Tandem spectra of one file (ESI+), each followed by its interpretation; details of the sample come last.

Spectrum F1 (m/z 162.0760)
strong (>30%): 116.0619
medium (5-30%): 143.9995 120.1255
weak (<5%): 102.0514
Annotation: Ion formula probably C6H12NO4+. A better scan would help confirm this. Some main peaks are unassigned, so the spectrum may be mixed. Elutes at 609 s. Collision energy 35.

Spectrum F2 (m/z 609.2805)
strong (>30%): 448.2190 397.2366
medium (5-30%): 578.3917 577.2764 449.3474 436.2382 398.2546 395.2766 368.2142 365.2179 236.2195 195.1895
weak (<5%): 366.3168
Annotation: [M+H]+ of C33H40N2O9; best candidate, uncertain: Reserpine, COC(=O)C1C2CC3c4[nH]c5cc(OC)ccc5c4CCN3CC2CC(OC(=O)c2cc(OC)c(OC)c(OC)c2)C1OC. A better scan would help confirm this. Elutes at 610 s. Collision energy 35.
Peak assignments: 365.2179 C17H33O8+
Candidates for C33H40N2O9 [M+H]+, with the chance of each: Reserpine, COC(=O)C1C2CC3c4[nH]c5cc(OC)ccc5c4CCN3CC2CC(OC(=O)c2cc(OC)c(OC)c(OC)c2)C1OC 0.63; none of these 0.37

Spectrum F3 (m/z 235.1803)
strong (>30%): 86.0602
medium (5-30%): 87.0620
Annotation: Ion formula probably C14H23N2O+. Elutes at 606 s. Collision energy 35.
Peak assignments: 86.0602 C4H8NO+

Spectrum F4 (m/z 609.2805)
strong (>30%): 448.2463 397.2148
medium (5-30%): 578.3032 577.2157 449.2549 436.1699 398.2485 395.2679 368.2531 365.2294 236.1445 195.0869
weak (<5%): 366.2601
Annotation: [M+H]+ of C33H40N2O9; best candidate, uncertain: Reserpine, COC(=O)C1C2CC3c4[nH]c5cc(OC)ccc5c4CCN3CC2CC(OC(=O)c2cc(OC)c(OC)c(OC)c2)C1OC. Elutes at 608 s. Collision energy 35.
Peak assignments: 195.0869 C7H15O6+; 236.1445 C17H18N+; 395.2679 C25H35N2O2+; 398.2485 C28H32NO+; 448.2463 C28H34NO4+
Candidates for C33H40N2O9 [M+H]+, with the chance of each: Reserpine, COC(=O)C1C2CC3c4[nH]c5cc(OC)ccc5c4CCN3CC2CC(OC(=O)c2cc(OC)c(OC)c(OC)c2)C1OC 0.56; Methoserpidine, COC(=O)C1C2CC3c4[nH]c5ccc(OC)cc5c4CCN3CC2CC(OC(=O)c2cc(OC)c(OC)c(OC)c2)C1OC 0.06; none of these 0.38

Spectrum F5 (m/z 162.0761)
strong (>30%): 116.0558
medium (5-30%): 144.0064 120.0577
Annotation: Ion formula probably C6H12NO4+. A better scan would help confirm this. Some main peaks are unassigned, so the spectrum may be mixed. Elutes at 607 s. Collision energy 35.

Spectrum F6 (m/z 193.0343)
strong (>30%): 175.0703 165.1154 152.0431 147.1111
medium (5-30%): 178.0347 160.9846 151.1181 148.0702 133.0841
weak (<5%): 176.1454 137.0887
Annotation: Reads as inorganic or metal-containing ion. A better scan would help confirm this. Elutes at 614 s. Collision energy 35.

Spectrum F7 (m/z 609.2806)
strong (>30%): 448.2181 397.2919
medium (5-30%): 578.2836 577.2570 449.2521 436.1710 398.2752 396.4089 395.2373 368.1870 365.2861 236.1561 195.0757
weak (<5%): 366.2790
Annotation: [M+H]+ of C33H40N2O9; best candidate, uncertain: Reserpine, COC(=O)C1C2CC3c4[nH]c5cc(OC)ccc5c4CCN3CC2CC(OC(=O)c2cc(OC)c(OC)c(OC)c2)C1OC. A better scan would help confirm this. Elutes at 607 s. Collision energy 35.
Peak assignments: 195.0757 C9H11N2O3+; 365.2861 C26H37O+; 366.2790 C25H36NO+; 368.1870 C22H26NO4+; 397.2919 C30H37+; 577.2570 C32H37N2O8+
Candidates for C33H40N2O9 [M+H]+, with the chance of each: Reserpine, COC(=O)C1C2CC3c4[nH]c5cc(OC)ccc5c4CCN3CC2CC(OC(=O)c2cc(OC)c(OC)c(OC)c2)C1OC 0.64; Methoserpidine, COC(=O)C1C2CC3c4[nH]c5ccc(OC)cc5c4CCN3CC2CC(OC(=O)c2cc(OC)c(OC)c(OC)c2)C1OC 0.03; none of these 0.33

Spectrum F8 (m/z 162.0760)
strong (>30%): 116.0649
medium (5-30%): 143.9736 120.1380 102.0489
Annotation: Ion formula probably C6H12NO4+. A better scan would help confirm this. Some main peaks are unassigned, so the spectrum may be mixed. Elutes at 610 s. Collision energy 35.

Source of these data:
Species named by the depositors: Cucurbita maxima
Instrument: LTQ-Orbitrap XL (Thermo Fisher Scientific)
Run details: treatment: boiled; organism: Cucurbita maxima; isolate: KDRI2022_SE67_CM0001; tissue: fruit
Title: LC-MS analysis of boiled squash
Accession: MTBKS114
